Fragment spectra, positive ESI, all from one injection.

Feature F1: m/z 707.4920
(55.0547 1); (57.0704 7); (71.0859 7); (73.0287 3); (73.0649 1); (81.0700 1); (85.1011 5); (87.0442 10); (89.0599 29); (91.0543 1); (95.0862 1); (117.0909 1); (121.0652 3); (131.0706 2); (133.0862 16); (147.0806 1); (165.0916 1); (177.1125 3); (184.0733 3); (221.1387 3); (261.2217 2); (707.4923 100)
Likely formula C35H72O12 ([M+Na]+, ion C35H72NaO12+). Class: Organooxygen compounds. This ion alone may not settle the call. RT 6.9 min.
Peak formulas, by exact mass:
- m/z 57.0704 C4H9+
- m/z 71.0859 C5H11+
- m/z 73.0287 C3H5O2+
- m/z 81.0700 C6H9+
- m/z 85.1011 C6H13+
- m/z 87.0442 C4H7O2+
- m/z 89.0599 C4H9O2+
- m/z 91.0543 C7H7+
- m/z 117.0909 C6H13O2+
- m/z 121.0652 C8H9O+
- m/z 131.0706 C6H11O3+
- m/z 133.0862 C6H13O3+
- m/z 147.0806 C10H11O+
- m/z 177.1125 C8H17O4+
- m/z 221.1387 C10H21O5+
- m/z 261.2217 C18H29O+
- m/z 707.4923 C35H72NaO12+ precursor

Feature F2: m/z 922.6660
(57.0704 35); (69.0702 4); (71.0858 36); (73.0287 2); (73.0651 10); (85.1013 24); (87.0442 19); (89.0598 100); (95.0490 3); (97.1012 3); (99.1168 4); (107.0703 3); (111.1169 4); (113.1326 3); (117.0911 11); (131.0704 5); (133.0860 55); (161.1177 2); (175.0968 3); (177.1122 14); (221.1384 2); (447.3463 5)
Tentatively CCCCCCCCCCCCCOCCOCCOCCOCCOCCOCCOCCOCCOCCOCCOCCOCCOCCOCCOCCOCCO or a related isomer (C45H92O17, [M+NH4]+). RT 6.9 min.
Peak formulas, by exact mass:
- m/z 57.0704 C4H9+
- m/z 71.0858 C5H11+
- m/z 73.0651 C4H9O+
- m/z 85.1013 C6H13+
- m/z 87.0442 C4H7O2+
- m/z 89.0598 C4H9O2+
- m/z 117.0911 C6H13O2+
- m/z 131.0704 C6H11O3+
- m/z 133.0860 C6H13O3+
- m/z 177.1122 C8H17O4+
- m/z 447.3463 C28H47O4+
Possible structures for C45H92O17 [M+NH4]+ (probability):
- CCCCCCCCCCCCCOCCOCCOCCOCCOCCOCCOCCOCCOCCOCCOCCOCCOCCOCCOCCOCCO 33%
- CC(C)CCCCCCCCCCOCCOCCOCCOCCOCCOCCOCCOCCOCCOCCOCCOCCOCCOCCOCCOCCO 9%
- something else 58%

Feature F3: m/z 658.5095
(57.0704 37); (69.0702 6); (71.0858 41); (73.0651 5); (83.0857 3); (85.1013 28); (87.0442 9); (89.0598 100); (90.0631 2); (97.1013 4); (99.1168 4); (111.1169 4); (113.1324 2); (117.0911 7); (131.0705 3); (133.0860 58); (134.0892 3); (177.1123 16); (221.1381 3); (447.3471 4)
Tentatively C13-Alcohol-10-ethoxylate, CCCCCCCCCCCCCOCCOCCOCCOCCOCCOCCOCCOCCOCCOCCO or a related isomer (C33H68O11, [M+NH4]+). Class: Organooxygen compounds. RT 6.9 min.
Peak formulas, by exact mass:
- m/z 57.0704 C4H9+
- m/z 69.0702 C5H9+
- m/z 71.0858 C5H11+
- m/z 73.0651 C4H9O+
- m/z 85.1013 C6H13+
- m/z 87.0442 C4H7O2+
- m/z 89.0598 C4H9O2+
- m/z 99.1168 C7H15+
- m/z 111.1169 C8H15+
- m/z 117.0911 C6H13O2+
- m/z 133.0860 C6H13O3+
- m/z 177.1123 C8H17O4+
Possible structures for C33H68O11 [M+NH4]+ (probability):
- C13-Alcohol-10-ethoxylate, CCCCCCCCCCCCCOCCOCCOCCOCCOCCOCCOCCOCCOCCOCCO 38%
- CC(C)CCCCCCCCCCOCCOCCOCCOCCOCCOCCOCCOCCOCCOCCO 4%
- something else 58%

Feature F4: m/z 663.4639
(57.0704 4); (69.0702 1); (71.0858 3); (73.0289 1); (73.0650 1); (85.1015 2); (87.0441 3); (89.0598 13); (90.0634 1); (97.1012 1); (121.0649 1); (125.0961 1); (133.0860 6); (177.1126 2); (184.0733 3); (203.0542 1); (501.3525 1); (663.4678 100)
Tentatively C13-Alcohol-10-ethoxylate, CCCCCCCCCCCCCOCCOCCOCCOCCOCCOCCOCCOCCOCCOCCO or a related isomer (C33H68O11, [M+Na]+). Class: Organooxygen compounds. This ion alone may not settle the call. RT 6.9 min.
Peak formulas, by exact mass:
- m/z 57.0704 C4H9+
- m/z 69.0702 C5H9+
- m/z 71.0858 C5H11+
- m/z 73.0289 C3H5O2+
- m/z 73.0650 C4H9O+
- m/z 85.1015 C6H13+
- m/z 87.0441 C4H7O2+
- m/z 89.0598 C4H9O2+
- m/z 97.1012 C7H13+
- m/z 121.0649 C8H9O+
- m/z 125.0961 C8H13O+
- m/z 133.0860 C6H13O3+
- m/z 177.1126 C8H17O4+
- m/z 184.0733 C9H12O4+•
- m/z 663.4678 C33H68NaO11+ precursor

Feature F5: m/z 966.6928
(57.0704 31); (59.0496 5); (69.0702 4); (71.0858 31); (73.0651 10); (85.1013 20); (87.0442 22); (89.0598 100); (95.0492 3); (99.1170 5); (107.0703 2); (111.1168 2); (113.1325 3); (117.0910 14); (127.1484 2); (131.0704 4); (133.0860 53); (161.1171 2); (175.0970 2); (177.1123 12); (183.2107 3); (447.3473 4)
Tentatively CCCCCCCCCCCCCOCCOCCOCCOCCOCCOCCOCCOCCOCCOCCOCCOCCOCCOCCOCCOCCOCCO or a related isomer (C47H96O18, [M+NH4]+). RT 7.0 min.
Peak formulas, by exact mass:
- m/z 57.0704 C4H9+
- m/z 59.0496 C3H7O+
- m/z 71.0858 C5H11+
- m/z 73.0651 C4H9O+
- m/z 85.1013 C6H13+
- m/z 87.0442 C4H7O2+
- m/z 89.0598 C4H9O2+
- m/z 99.1170 C7H15+
- m/z 117.0910 C6H13O2+
- m/z 131.0704 C6H11O3+
- m/z 133.0860 C6H13O3+
- m/z 177.1123 C8H17O4+
- m/z 447.3473 C28H47O4+
Possible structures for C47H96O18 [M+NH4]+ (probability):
- CCCCCCCCCCCCCOCCOCCOCCOCCOCCOCCOCCOCCOCCOCCOCCOCCOCCOCCOCCOCCOCCO 28%
- CC(C)CCCCCCCCCCOCCOCCOCCOCCOCCOCCOCCOCCOCCOCCOCCOCCOCCOCCOCCOCCOCCO 15%
- something else 57%

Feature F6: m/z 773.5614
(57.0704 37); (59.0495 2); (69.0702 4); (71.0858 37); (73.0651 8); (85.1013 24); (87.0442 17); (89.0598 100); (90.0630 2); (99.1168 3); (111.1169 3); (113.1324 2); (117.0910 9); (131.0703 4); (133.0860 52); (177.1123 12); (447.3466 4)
Likely formula C39H80O14 ([M+H]+, ion C39H81O14+). Class: Organooxygen compounds. RT 7.0 min.
Peak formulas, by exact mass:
- m/z 57.0704 C4H9+
- m/z 69.0702 C5H9+
- m/z 71.0858 C5H11+
- m/z 73.0651 C4H9O+
- m/z 85.1013 C6H13+
- m/z 87.0442 C4H7O2+
- m/z 89.0598 C4H9O2+
- m/z 117.0910 C6H13O2+
- m/z 131.0703 C6H11O3+
- m/z 133.0860 C6H13O3+
- m/z 177.1123 C8H17O4+
Possible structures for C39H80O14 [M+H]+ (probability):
- CCCCCCCCCCCCCOCCOCCOCCOCCOCCOCCOCCOCCOCCOCCOCCOCCOCCO 29%
- CC(C)CCCCCCCCCCOCCOCCOCCOCCOCCOCCOCCOCCOCCOCCOCCOCCOCCO 4%
- something else 67%

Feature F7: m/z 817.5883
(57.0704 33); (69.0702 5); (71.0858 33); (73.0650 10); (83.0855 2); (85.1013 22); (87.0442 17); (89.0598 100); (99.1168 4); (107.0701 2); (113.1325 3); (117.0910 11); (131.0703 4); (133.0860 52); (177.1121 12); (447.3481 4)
Likely formula C41H84O15 ([M+H]+, ion C41H85O15+). Class: Organooxygen compounds. RT 7.0 min.
Peak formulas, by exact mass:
- m/z 57.0704 C4H9+
- m/z 69.0702 C5H9+
- m/z 71.0858 C5H11+
- m/z 73.0650 C4H9O+
- m/z 85.1013 C6H13+
- m/z 87.0442 C4H7O2+
- m/z 89.0598 C4H9O2+
- m/z 117.0910 C6H13O2+
- m/z 131.0703 C6H11O3+
- m/z 133.0860 C6H13O3+
- m/z 177.1121 C8H17O4+
- m/z 447.3481 C28H47O4+
Possible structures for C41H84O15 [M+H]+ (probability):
- CCCCCCCCCCCCCOCCOCCOCCOCCOCCOCCOCCOCCOCCOCCOCCOCCOCCOCCO 30%
- CC(C)CCCCCCCCCCOCCOCCOCCOCCOCCOCCOCCOCCOCCOCCOCCOCCOCCOCCO 5%
- something else 65%

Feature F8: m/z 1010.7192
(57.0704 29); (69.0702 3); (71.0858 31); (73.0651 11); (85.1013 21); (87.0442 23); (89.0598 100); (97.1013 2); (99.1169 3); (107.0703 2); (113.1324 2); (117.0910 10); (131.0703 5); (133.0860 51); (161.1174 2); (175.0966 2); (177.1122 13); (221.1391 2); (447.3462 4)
Likely formula C49H100O19 ([M+NH4]+, ion C49H104NO19+). RT 7.0 min.
Peak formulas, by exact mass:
- m/z 57.0704 C4H9+
- m/z 71.0858 C5H11+
- m/z 73.0651 C4H9O+
- m/z 85.1013 C6H13+
- m/z 87.0442 C4H7O2+
- m/z 89.0598 C4H9O2+
- m/z 117.0910 C6H13O2+
- m/z 131.0703 C6H11O3+
- m/z 133.0860 C6H13O3+
- m/z 177.1122 C8H17O4+
- m/z 447.3462 C28H47O4+
Possible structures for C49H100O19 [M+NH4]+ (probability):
- CCCCCCCCCCCCCOCCOCCOCCOCCOCCOCCOCCOCCOCCOCCOCCOCCOCCOCCOCCOCCOCCOCCO 18%
- CC(C)CCCCCCCCCCOCCOCCOCCOCCOCCOCCOCCOCCOCCOCCOCCOCCOCCOCCOCCOCCOCCOCCO 5%
- something else 77%

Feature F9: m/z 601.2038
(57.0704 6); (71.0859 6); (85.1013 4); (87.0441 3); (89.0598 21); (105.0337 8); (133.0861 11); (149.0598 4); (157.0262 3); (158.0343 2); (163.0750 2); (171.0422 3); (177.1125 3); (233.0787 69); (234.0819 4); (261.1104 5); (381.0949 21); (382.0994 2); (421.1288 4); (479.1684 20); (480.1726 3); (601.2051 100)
Tentative formulas, best first: C32H34NaO10+ (93% of fragment height). By mass alone: 133.0861 C6H13O3+, 89.0598 C4H9O2+, 85.1013 C6H13+, 71.0859 C5H11+, 57.0704 C4H9+. Possible markers: 133.0861 (polyethylene glycol unit), 89.0598 (polyethylene glycol unit). RT 7.0 min.

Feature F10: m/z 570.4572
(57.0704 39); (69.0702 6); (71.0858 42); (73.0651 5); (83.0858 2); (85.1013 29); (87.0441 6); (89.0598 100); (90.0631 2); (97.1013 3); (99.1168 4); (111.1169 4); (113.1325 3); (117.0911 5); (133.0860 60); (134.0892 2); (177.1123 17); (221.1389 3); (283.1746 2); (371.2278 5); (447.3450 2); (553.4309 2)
Tentatively CCCCCCCCCCCCCOCCOCCOCCOCCOCCOCCOCCOCCO or a related isomer (C29H60O9, [M+NH4]+). Class: Organooxygen compounds. RT 7.0 min.
Peak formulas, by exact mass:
- m/z 57.0704 C4H9+
- m/z 69.0702 C5H9+
- m/z 71.0858 C5H11+
- m/z 73.0651 C4H9O+
- m/z 85.1013 C6H13+
- m/z 87.0441 C4H7O2+
- m/z 89.0598 C4H9O2+
- m/z 99.1168 C7H15+
- m/z 111.1169 C8H15+
- m/z 117.0911 C6H13O2+
- m/z 133.0860 C6H13O3+
- m/z 177.1123 C8H17O4+
- m/z 371.2278 C16H35O9+
Possible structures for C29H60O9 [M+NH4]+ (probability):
- CCCCCCCCCCCCCOCCOCCOCCOCCOCCOCCOCCOCCO 41%
- CC(C)CCCCCCCCCCOCCOCCOCCOCCOCCOCCOCCOCCO 10%
- something else 49%

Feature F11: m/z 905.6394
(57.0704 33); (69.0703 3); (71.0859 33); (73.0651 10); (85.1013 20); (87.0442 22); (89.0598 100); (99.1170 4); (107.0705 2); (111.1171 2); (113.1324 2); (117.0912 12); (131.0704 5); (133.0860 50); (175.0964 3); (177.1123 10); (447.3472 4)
Ion formula probably C45H93O17+. RT 7.0 min.
Peak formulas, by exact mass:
- m/z 57.0704 C4H9+
- m/z 71.0859 C5H11+
- m/z 73.0651 C4H9O+
- m/z 85.1013 C6H13+
- m/z 87.0442 C4H7O2+
- m/z 89.0598 C4H9O2+
- m/z 117.0912 C6H13O2+
- m/z 131.0704 C6H11O3+
- m/z 133.0860 C6H13O3+
- m/z 177.1123 C8H17O4+
Possible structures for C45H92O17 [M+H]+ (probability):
- CCCCCCCCCCCCCOCCOCCOCCOCCOCCOCCOCCOCCOCCOCCOCCOCCOCCOCCOCCOCCO 30%
- something else 70%

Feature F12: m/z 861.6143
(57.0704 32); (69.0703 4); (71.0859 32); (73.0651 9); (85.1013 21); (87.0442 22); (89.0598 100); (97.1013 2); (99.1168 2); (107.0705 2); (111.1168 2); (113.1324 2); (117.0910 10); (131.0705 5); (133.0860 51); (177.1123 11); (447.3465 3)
Tentatively CCCCCCCCCCCCCOCCOCCOCCOCCOCCOCCOCCOCCOCCOCCOCCOCCOCCOCCOCCO or a related isomer (C43H88O16, [M+H]+). Class: Organooxygen compounds. RT 7.0 min.
Peak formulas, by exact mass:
- m/z 57.0704 C4H9+
- m/z 71.0859 C5H11+
- m/z 73.0651 C4H9O+
- m/z 85.1013 C6H13+
- m/z 87.0442 C4H7O2+
- m/z 89.0598 C4H9O2+
- m/z 117.0910 C6H13O2+
- m/z 131.0705 C6H11O3+
- m/z 133.0860 C6H13O3+
- m/z 177.1123 C8H17O4+
Possible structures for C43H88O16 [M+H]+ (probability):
- CCCCCCCCCCCCCOCCOCCOCCOCCOCCOCCOCCOCCOCCOCCOCCOCCOCCOCCOCCO 58%
- CC(C)CCCCCCCCCCOCCOCCOCCOCCOCCOCCOCCOCCOCCOCCOCCOCCOCCOCCOCCO 12%
- something else 30%

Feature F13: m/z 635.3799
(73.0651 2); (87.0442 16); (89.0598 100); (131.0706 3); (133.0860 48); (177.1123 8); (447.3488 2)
Tentative formulas, best first: C35H55O10+ (93% of fragment height). By mass alone: 133.0860 C6H13O3+, 89.0598 C4H9O2+, 87.0442 C4H7O2+. Possible markers: 133.0860 (polyethylene glycol unit), 89.0598 (polyethylene glycol unit). RT 7.1 min.

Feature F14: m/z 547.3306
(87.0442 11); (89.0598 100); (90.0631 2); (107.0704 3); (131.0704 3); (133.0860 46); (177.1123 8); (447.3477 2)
Likely dodecaethylene glycol, OCCOCCOCCOCCOCCOCCOCCOCCOCCOCCOCCOCCO or a close isomer (C24H50O13, [M+H]+). Class: Organooxygen compounds. RT 7.1 min.
Peak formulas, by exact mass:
- m/z 87.0442 C4H7O2+
- m/z 89.0598 C4H9O2+
- m/z 133.0860 C6H13O3+
- m/z 177.1123 C8H17O4+
Possible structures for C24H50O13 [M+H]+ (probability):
- dodecaethylene glycol, OCCOCCOCCOCCOCCOCCOCCOCCOCCOCCOCCOCCO 42%
- something else 58%

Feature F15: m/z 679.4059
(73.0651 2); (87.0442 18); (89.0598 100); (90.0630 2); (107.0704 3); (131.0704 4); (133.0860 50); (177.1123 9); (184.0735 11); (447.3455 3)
Tentative formulas, best first: C37H59O11+ (91% of fragment height). Top candidate: [M+H]+ of C37H58O11. Assuming C37H59O11+: main product ions: 131.0704 C6H11O3+, 87.0442 C4H7O2+. RT 7.1 min.

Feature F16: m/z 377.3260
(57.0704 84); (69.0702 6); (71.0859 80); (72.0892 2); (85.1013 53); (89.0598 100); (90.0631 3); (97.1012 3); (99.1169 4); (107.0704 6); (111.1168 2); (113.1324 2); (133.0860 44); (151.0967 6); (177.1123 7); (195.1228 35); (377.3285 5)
Tentatively 2-[2-[2-(2-tridecoxyethoxy)ethoxy]ethoxy]ethanol, CCCCCCCCCCCCCOCCOCCOCCOCCO or a related isomer (C21H44O5, [M+H]+). Class: Organooxygen compounds. RT 7.1 min.
Peak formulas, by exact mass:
- m/z 57.0704 C4H9+
- m/z 69.0702 C5H9+
- m/z 71.0859 C5H11+
- m/z 85.1013 C6H13+
- m/z 99.1169 C7H15+
- m/z 107.0704 C4H11O3+
- m/z 151.0967 C6H15O4+
- m/z 195.1228 C8H19O5+
- m/z 377.3285 C21H45O5+ precursor
Possible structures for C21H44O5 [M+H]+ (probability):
- 2-[2-[2-(2-tridecoxyethoxy)ethoxy]ethoxy]ethanol, CCCCCCCCCCCCCOCCOCCOCCOCCO 58%
- something else 42%

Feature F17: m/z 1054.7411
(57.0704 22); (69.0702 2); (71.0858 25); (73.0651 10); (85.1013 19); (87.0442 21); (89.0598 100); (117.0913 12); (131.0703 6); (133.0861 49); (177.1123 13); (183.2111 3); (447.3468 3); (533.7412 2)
Ion formula probably C51H108NO20+. Class: Organooxygen compounds. RT 7.1 min.
Peak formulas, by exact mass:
- m/z 57.0704 C4H9+
- m/z 71.0858 C5H11+
- m/z 73.0651 C4H9O+
- m/z 85.1013 C6H13+
- m/z 87.0442 C4H7O2+
- m/z 89.0598 C4H9O2+
- m/z 117.0913 C6H13O2+
- m/z 131.0703 C6H11O3+
- m/z 133.0861 C6H13O3+
- m/z 177.1123 C8H17O4+
Possible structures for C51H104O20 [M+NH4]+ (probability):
- CCCCCCCCCCCCCOCCOCCOCCOCCOCCOCCOCCOCCOCCOCCOCCOCCOCCOCCOCCOCCOCCOCCOCCO 24%
- CC(C)CCCCCCCCCCOCCOCCOCCOCCOCCOCCOCCOCCOCCOCCOCCOCCOCCOCCOCCOCCOCCOCCOCCO 5%
- something else 71%

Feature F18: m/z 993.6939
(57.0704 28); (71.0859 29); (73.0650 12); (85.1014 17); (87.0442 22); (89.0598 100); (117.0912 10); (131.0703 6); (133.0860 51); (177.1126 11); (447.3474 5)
Ion formula probably C49H101O19+. RT 7.1 min.
Peak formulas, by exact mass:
- m/z 57.0704 C4H9+
- m/z 71.0859 C5H11+
- m/z 73.0650 C4H9O+
- m/z 85.1014 C6H13+
- m/z 87.0442 C4H7O2+
- m/z 89.0598 C4H9O2+
- m/z 117.0912 C6H13O2+
- m/z 131.0703 C6H11O3+
- m/z 133.0860 C6H13O3+
- m/z 177.1126 C8H17O4+
- m/z 447.3474 C28H47O4+
Possible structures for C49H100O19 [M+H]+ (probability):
- CCCCCCCCCCCCCOCCOCCOCCOCCOCCOCCOCCOCCOCCOCCOCCOCCOCCOCCOCCOCCOCCOCCO 30%
- CC(C)CCCCCCCCCCOCCOCCOCCOCCOCCOCCOCCOCCOCCOCCOCCOCCOCCOCCOCCOCCOCCOCCO 11%
- something else 59%

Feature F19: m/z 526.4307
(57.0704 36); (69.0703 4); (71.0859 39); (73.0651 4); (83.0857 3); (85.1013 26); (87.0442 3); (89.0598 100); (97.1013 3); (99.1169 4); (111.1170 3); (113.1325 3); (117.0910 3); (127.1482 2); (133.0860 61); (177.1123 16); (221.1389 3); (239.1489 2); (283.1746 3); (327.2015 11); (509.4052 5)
Tentatively CCCCCCCCCCCCCOCCOCCOCCOCCOCCOCCOCCO or a related isomer (C27H56O8, [M+NH4]+). Class: Organooxygen compounds. RT 7.1 min.
Peak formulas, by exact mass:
- m/z 57.0704 C4H9+
- m/z 71.0859 C5H11+
- m/z 85.1013 C6H13+
- m/z 327.2015 C14H31O8+
- m/z 509.4052 C27H57O8+ loss of NH3
Possible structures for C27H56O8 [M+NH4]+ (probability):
- CCCCCCCCCCCCCOCCOCCOCCOCCOCCOCCOCCO 69%
- CC(C)CCCCCCCCCCOCCOCCOCCOCCOCCOCCOCCO 4%
- something else 27%

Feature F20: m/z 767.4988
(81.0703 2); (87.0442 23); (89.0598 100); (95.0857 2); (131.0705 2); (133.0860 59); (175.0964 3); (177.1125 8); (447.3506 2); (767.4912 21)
Ion formula probably C48H67N2O6+. This ion alone may not settle the call. RT 7.1 min.
Peak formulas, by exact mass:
- m/z 87.0442 C4H7O2+
- m/z 767.4912 C48H67N2O6+ precursor

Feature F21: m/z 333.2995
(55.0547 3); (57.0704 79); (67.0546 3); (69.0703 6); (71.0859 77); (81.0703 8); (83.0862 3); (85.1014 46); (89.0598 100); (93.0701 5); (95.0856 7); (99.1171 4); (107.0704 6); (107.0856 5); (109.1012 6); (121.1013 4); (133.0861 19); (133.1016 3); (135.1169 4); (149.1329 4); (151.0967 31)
Tentatively 2-[2-(2-tridecoxyethoxy)ethoxy]ethanol, CCCCCCCCCCCCCOCCOCCOCCO or a related isomer (C19H40O4, [M+H]+). Class: Organooxygen compounds. RT 7.1 min.
Peak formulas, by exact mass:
- m/z 57.0704 C4H9+
- m/z 69.0703 C5H9+
- m/z 71.0859 C5H11+
- m/z 81.0703 C6H9+
- m/z 85.1014 C6H13+
- m/z 93.0701 C7H9+
- m/z 95.0856 C7H11+
- m/z 99.1171 C7H15+
- m/z 107.0704 C4H11O3+
- m/z 107.0856 C8H11+
- m/z 109.1012 C8H13+
- m/z 135.1169 C10H15+
- m/z 151.0967 C6H15O4+
Possible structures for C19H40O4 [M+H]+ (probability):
- 2-[2-(2-tridecoxyethoxy)ethoxy]ethanol, CCCCCCCCCCCCCOCCOCCOCCO 63%
- 2-[2-[2-(11-methyldodecoxy)ethoxy]ethoxy]ethanol, CC(C)CCCCCCCCCCOCCOCCOCCO 4%
- something else 33%

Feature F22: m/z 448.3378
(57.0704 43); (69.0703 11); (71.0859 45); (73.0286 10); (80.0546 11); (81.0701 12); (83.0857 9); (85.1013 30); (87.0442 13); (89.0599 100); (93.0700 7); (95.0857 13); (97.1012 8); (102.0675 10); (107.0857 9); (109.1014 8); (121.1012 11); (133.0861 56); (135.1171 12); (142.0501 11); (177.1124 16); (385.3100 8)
Tentative formulas, best first: C22H46N3O6+ (96% of fragment height). By mass alone: 142.0501 C6H8NO3+, 135.1171 C10H15+, 133.0861 C6H13O3+, 109.1014 C8H13+, 107.0857 C8H11+, 97.1012 C7H13+, 95.0857 C7H11+, 93.0700 C7H9+, 89.0599 C4H9O2+, 87.0442 C4H7O2+, 85.1013 C6H13+, 83.0857 C6H11+, 81.0701 C6H9+, 73.0286 C3H5O2+, 71.0859 C5H11+, 69.0703 C5H9+, 57.0704 C4H9+. Possible markers: 133.0861 (polyethylene glycol unit), 89.0599 (polyethylene glycol unit). RT 7.2 min.

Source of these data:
Instrument: Q Exactive
Method: C18 RP-UHPLC Q Exactive positive
Run type: blank
Dataset: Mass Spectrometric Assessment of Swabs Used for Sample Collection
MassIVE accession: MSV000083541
